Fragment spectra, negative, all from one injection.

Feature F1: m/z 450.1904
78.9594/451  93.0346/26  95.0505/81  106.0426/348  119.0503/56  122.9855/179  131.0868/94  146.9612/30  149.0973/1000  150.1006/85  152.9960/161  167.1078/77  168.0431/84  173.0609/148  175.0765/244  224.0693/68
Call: Small ions: 167.1078 C10H15O2-, 149.0973 C10H13O-, 131.0868 C10H11-, 95.0505 C6H7O-. Energy setting: 50.

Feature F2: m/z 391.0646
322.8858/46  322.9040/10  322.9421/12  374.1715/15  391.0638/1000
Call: Reads as inorganic or metal-containing ion. Energy setting: 10.

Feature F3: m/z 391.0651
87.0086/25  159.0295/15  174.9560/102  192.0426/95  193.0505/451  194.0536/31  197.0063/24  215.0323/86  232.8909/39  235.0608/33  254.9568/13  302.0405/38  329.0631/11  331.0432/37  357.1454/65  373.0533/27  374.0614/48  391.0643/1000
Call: Mass differences fit C6H8O6 to 215.0323. Small ions: 87.0086 C3H3O3-. Energy setting: 25.

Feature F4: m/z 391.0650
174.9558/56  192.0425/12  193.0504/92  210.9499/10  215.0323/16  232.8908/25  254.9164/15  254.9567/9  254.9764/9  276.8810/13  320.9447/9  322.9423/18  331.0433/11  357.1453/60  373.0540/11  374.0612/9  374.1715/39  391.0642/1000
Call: Mass differences fit H2O to 373.0540, C2H4O2 to 331.0433, C6H8O6 to 215.0323. Energy setting: 20.

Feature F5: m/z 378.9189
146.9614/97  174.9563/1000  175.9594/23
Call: Reads as inorganic or metal-containing ion. Energy setting: 30.

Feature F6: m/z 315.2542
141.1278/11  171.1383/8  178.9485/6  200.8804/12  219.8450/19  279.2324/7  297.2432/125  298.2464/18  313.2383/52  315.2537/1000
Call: [M-H]- of C18H36O4; probably 9,10-Dihydroxystearic acid, CCCCCCCCC(O)C(O)CCCCCCCC(=O)O or a near isomer. Energy setting: 30.
Possible structures for C18H36O4 [M-H]- (probability): 9,10-Dihydroxystearic acid, CCCCCCCCC(O)C(O)CCCCCCCC(=O)O: 79% | 10,11-dihydroxy stearic acid, CCCCCCCC(O)C(O)CCCCCCCCC(=O)O: 3% | something else: 18%
Peak assignments: 141.1278 = C9H17O- | 171.1383 = C10H19O2- | 279.2324 = C18H31O2- loss of 2 H2O | 297.2432 = C18H33O3- loss of H2O | 315.2537 = C18H35O4- precursor

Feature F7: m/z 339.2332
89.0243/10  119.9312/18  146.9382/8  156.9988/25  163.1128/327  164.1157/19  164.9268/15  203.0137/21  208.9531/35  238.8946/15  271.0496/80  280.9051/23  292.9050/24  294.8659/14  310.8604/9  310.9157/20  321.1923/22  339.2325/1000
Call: Tentatively 2,2`-Methylenebis(6-tert-butyl-p-cresol), Cc1cc(Cc2cc(C)cc(C(C)(C)C)c2O)c(O)c(C(C)(C)C)c1 (C23H32O2, [M-H]-). Energy setting: 25.
Possible structures for C23H32O2 [M-H]- (probability): 2,2`-Methylenebis(6-tert-butyl-p-cresol), Cc1cc(Cc2cc(C)cc(C(C)(C)C)c2O)c(O)c(C(C)(C)C)c1: 58% | Cc1cc(O)c(C(C)(C)C)cc1Cc1cc(C(C)(C)C)c(O)cc1C: 6% | CCC(C)(C)c1ccc(O)c(Cc2cc(C(C)(C)CC)ccc2O)c1: 5% | Cc1cc(C(C)(C)C)cc(Cc2cc(C(C)(C)C)cc(C)c2O)c1O: 5% | Cc1cc(C(C)(C)C)cc(O)c1Cc1c(C)cc(C(C)(C)C)cc1O: 4% | something else: 22%
Peak assignments: 163.1128 = C11H15O- | 339.2325 = C23H31O2- precursor

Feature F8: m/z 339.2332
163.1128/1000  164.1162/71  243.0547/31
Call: Likely 2,2`-Methylenebis(6-tert-butyl-p-cresol), Cc1cc(Cc2cc(C)cc(C(C)(C)C)c2O)c(O)c(C(C)(C)C)c1 (C23H32O2, [M-H]-). Energy setting: 50.
Possible structures for C23H32O2 [M-H]- (probability): 2,2`-Methylenebis(6-tert-butyl-p-cresol), Cc1cc(Cc2cc(C)cc(C(C)(C)C)c2O)c(O)c(C(C)(C)C)c1: 80% | something else: 20%
Peak assignments: 163.1128 = C11H15O- (*c1cc(C)cc(C(C)(C)C)c1O)

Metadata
Organism listed for the study: Homo sapiens
Project: Recurrent unidentified spectra of human plasma (consensus spectra)
